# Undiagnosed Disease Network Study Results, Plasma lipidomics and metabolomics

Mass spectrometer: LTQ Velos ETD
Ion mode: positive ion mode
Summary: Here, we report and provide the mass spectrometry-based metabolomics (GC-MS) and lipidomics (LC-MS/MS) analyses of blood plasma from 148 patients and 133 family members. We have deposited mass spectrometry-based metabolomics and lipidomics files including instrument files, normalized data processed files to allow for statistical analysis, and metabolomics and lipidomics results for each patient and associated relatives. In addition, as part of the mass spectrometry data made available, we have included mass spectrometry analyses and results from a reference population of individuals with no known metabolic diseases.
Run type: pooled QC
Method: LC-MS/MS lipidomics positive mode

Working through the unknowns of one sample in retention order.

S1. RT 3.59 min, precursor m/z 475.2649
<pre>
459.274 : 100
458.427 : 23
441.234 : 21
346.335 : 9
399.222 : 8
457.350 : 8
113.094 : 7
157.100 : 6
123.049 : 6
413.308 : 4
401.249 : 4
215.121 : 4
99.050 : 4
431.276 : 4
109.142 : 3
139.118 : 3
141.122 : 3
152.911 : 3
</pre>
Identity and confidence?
Tentative composition C25H40NaO7+.

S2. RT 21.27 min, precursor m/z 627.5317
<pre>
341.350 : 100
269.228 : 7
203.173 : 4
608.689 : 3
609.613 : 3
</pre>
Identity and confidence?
Composition C41H71O4+; not identified further. This scan alone may not settle the call. Some main peaks are unassigned, so the spectrum may be mixed.

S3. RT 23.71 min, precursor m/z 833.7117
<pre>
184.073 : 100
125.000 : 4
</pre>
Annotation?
Likely formula C47H97N2O7P ([M+H]+, ion C47H98N2O7P+). This scan alone may not settle the call. (p = 0.74).
Fragment ions: 184.073 C5H15NO4P+

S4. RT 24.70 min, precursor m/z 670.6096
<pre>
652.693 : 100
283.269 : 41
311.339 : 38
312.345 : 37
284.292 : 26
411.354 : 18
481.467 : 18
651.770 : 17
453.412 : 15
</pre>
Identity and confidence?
Tentative composition C42H81NNaO3+. Another ion of the same compound would help confirm this.

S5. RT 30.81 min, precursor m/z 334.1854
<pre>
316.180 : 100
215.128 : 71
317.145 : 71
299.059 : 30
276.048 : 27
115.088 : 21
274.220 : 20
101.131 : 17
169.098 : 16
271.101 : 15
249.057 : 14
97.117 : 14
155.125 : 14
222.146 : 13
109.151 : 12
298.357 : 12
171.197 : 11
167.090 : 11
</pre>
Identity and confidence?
Unassigned.
